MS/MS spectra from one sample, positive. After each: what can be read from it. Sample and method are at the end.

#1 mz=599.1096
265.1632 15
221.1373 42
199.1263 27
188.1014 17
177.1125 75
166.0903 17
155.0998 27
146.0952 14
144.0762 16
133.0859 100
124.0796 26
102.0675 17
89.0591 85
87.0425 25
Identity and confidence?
By mass alone: 146.0952 C10H12N+, 133.0859 C6H13O3+, 89.0591 C4H9O2+. Commonly read as 133.0859 (polyethylene glycol unit), 89.0591 (polyethylene glycol unit), though other structures fit. RT = 4.3 min

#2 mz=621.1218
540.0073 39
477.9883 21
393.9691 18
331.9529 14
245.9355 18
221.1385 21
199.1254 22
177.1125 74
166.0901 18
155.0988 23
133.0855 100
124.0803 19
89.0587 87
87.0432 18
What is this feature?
By mass alone: 89.0587 C4H9O2+, 87.0432 C4H7O2+. Commonly read as 89.0587 (polyethylene glycol unit), though other structures fit. RT = 4.3 min

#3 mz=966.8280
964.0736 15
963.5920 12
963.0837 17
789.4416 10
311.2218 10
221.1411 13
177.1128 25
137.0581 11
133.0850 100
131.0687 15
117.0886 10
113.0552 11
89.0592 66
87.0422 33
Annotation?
By mass alone: 89.0592 C4H9O2+. Commonly read as 89.0592 (polyethylene glycol unit), though other structures fit. RT = 4.4 min

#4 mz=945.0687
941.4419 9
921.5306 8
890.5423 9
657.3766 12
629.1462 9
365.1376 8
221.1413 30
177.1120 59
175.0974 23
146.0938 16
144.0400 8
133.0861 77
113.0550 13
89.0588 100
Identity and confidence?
By mass alone: 133.0861 C6H13O3+, 89.0588 C4H9O2+. Commonly read as 133.0861 (polyethylene glycol unit), 89.0588 (polyethylene glycol unit), though other structures fit. RT = 4.4 min

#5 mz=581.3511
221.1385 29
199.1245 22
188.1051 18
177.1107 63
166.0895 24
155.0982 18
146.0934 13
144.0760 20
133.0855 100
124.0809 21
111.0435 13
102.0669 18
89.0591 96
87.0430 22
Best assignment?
By mass alone: 144.0760 C5H10N3O2+, 89.0591 C4H9O2+, 87.0430 C4H7O2+. Commonly read as 89.0591 (polyethylene glycol unit), though other structures fit. RT = 4.2 min

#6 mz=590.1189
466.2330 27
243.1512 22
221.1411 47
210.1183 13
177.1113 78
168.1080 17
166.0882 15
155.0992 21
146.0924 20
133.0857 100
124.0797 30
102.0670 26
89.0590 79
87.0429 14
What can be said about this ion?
By mass alone: 133.0857 C6H13O3+, 89.0590 C4H9O2+, 87.0429 C4H7O2+. Commonly read as 133.0857 (polyethylene glycol unit), 89.0590 (polyethylene glycol unit), though other structures fit. RT = 4.4 min

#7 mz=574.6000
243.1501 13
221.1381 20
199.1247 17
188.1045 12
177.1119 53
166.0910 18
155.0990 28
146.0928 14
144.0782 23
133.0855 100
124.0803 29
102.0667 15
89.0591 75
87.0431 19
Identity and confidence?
By mass alone: 89.0591 C4H9O2+, 87.0431 C4H7O2+. Commonly read as 89.0591 (polyethylene glycol unit), though other structures fit. RT = 4.2 min

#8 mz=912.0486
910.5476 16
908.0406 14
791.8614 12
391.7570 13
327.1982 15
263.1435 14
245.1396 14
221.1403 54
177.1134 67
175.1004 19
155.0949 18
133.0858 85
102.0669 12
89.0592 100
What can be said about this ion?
By mass alone: 133.0858 C6H13O3+, 89.0592 C4H9O2+. Commonly read as 133.0858 (polyethylene glycol unit), 89.0592 (polyethylene glycol unit), though other structures fit. RT = 4.4 min

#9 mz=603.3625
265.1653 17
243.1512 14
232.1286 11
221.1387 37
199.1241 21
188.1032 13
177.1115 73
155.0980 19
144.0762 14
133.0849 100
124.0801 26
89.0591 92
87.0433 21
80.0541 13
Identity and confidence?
By mass alone: 89.0591 C4H9O2+, 87.0433 C4H7O2+. Commonly read as 89.0591 (polyethylene glycol unit), though other structures fit. RT = 4.3 min

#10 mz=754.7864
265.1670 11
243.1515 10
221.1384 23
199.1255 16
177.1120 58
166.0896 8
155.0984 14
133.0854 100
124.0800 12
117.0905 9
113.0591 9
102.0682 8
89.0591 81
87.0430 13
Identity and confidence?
By mass alone: 89.0591 C4H9O2+, 87.0430 C4H7O2+. Commonly read as 89.0591 (polyethylene glycol unit), though other structures fit. RT = 4.5 min

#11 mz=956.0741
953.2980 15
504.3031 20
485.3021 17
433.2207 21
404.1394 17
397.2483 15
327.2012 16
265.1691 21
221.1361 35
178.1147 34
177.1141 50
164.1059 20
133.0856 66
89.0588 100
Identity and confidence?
By mass alone: 89.0588 C4H9O2+. Commonly read as 89.0588 (polyethylene glycol unit), though other structures fit. RT = 4.4 min

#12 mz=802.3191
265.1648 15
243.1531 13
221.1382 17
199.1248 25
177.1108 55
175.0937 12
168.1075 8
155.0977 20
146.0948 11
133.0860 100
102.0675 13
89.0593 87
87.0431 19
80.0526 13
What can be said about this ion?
By mass alone: 133.0860 C6H13O3+, 89.0593 C4H9O2+, 87.0431 C4H7O2+. Commonly read as 133.0860 (polyethylene glycol unit), 89.0593 (polyethylene glycol unit), though other structures fit. RT = 4.6 min

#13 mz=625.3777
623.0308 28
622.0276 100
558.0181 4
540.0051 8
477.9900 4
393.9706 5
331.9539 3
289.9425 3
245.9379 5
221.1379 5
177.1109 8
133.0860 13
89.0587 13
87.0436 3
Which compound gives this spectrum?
By mass alone: 133.0860 C6H13O3+, 89.0587 C4H9O2+. RT = 4.3 min

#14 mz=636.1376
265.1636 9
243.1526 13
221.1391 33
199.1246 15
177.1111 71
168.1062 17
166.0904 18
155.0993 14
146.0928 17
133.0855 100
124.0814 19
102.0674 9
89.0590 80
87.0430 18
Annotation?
By mass alone: 89.0590 C4H9O2+, 87.0430 C4H7O2+. Commonly read as 89.0590 (polyethylene glycol unit), though other structures fit. RT = 4.3 min

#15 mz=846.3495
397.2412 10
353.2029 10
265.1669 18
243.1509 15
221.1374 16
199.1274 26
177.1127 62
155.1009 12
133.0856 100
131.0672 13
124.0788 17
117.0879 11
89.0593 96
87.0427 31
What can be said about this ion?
By mass alone: 89.0593 C4H9O2+. Commonly read as 89.0593 (polyethylene glycol unit), though other structures fit. RT = 4.6 min

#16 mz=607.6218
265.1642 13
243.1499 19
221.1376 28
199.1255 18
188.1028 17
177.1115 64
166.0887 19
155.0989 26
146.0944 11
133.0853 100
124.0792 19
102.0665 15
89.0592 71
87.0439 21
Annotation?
By mass alone: 89.0592 C4H9O2+, 87.0439 C4H7O2+. Commonly read as 89.0592 (polyethylene glycol unit), though other structures fit. RT = 4.3 min

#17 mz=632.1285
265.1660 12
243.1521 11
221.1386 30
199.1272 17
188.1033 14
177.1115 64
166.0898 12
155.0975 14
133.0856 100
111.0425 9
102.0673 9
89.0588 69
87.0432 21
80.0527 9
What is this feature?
By mass alone: 89.0588 C4H9O2+, 87.0432 C4H7O2+. Commonly read as 89.0588 (polyethylene glycol unit), though other structures fit. RT = 4.3 min

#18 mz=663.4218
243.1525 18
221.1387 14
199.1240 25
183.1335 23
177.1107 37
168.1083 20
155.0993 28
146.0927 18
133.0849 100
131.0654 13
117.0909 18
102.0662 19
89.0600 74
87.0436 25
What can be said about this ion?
By mass alone: 117.0909 C6H13O2+, 89.0600 C4H9O2+, 87.0436 C4H7O2+. Commonly read as 89.0600 (polyethylene glycol unit), though other structures fit. RT = 4.7 min

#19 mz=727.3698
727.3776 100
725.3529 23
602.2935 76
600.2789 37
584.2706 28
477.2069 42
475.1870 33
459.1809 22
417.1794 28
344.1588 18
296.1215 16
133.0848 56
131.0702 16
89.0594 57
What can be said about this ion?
By mass alone: 131.0702 C6H11O3+, 89.0594 C4H9O2+. Commonly read as 89.0594 (polyethylene glycol unit), though other structures fit. RT = 4.7 min

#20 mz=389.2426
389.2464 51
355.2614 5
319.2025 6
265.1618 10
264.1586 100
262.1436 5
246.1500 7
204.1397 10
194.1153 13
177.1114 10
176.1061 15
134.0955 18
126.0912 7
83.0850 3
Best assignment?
By mass alone: 134.0955 C9H12N+, 126.0912 C7H12NO+. RT = 4.5 min

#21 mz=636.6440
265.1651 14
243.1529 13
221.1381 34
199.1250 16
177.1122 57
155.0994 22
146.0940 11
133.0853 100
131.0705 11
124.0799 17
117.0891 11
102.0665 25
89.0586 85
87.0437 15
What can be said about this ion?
By mass alone: 131.0705 C6H11O3+, 89.0586 C4H9O2+, 87.0437 C4H7O2+. Commonly read as 89.0586 (polyethylene glycol unit), though other structures fit. RT = 4.4 min

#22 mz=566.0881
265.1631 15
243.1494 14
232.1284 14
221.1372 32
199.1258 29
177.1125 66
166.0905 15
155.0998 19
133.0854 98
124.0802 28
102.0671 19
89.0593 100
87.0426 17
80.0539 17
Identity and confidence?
By mass alone: 89.0593 C4H9O2+. Commonly read as 89.0593 (polyethylene glycol unit), though other structures fit. RT = 4.2 min

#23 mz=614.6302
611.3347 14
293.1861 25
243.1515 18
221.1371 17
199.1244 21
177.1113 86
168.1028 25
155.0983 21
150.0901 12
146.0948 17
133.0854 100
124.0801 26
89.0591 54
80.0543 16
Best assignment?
By mass alone: 89.0591 C4H9O2+. Commonly read as 89.0591 (polyethylene glycol unit), though other structures fit. RT = 4.4 min

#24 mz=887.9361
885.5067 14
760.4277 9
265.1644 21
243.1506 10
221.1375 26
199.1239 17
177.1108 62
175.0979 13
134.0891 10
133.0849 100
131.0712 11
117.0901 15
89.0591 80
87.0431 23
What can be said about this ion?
By mass alone: 89.0591 C4H9O2+, 87.0431 C4H7O2+. Commonly read as 89.0591 (polyethylene glycol unit), though other structures fit. RT = 4.5 min

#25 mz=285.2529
285.2533 79 C16H33N2O2+ precursor
251.1964 10
245.0993 9
236.1776 10
230.8665 9
229.2297 11
193.1663 10
170.0415 11
160.1465 8
159.1483 100 C8H19N2O+
143.1237 9
142.1225 35 C8H16NO+
96.0823 10
86.1004 13
Identity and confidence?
Tentative composition C16H33N2O2+. (p = 0.80). RT = 4.6 min

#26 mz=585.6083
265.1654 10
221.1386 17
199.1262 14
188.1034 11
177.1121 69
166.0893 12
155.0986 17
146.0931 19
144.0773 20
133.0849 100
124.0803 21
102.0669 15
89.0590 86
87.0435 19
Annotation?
By mass alone: 89.0590 C4H9O2+, 87.0435 C4H7O2+. Commonly read as 89.0590 (polyethylene glycol unit), though other structures fit. RT = 4.2 min

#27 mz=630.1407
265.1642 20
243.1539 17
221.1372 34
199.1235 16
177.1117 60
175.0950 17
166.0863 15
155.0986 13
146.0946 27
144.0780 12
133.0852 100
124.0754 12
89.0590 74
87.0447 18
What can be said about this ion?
By mass alone: 89.0590 C4H9O2+, 87.0447 C4H7O2+. Commonly read as 89.0590 (polyethylene glycol unit), though other structures fit. RT = 4.4 min

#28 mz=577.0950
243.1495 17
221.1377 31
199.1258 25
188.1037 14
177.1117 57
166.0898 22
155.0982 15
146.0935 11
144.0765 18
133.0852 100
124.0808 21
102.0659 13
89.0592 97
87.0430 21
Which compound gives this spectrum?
By mass alone: 89.0592 C4H9O2+, 87.0430 C4H7O2+. Commonly read as 89.0592 (polyethylene glycol unit), though other structures fit. RT = 4.2 min

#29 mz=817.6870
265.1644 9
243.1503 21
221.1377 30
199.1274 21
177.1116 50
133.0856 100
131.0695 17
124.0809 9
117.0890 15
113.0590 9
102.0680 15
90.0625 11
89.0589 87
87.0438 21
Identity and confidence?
By mass alone: 89.0589 C4H9O2+, 87.0438 C4H7O2+. Commonly read as 89.0589 (polyethylene glycol unit), though other structures fit. RT = 4.5 min

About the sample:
Species: Homo sapiens
Mass spectrometer: maXis
Study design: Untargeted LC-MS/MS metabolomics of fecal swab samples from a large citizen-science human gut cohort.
Clinical group: unhealthy (not otherwise specified)
Material: feces
Extract: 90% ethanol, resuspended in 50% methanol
Project: AmericanGut3K dataset
Accession: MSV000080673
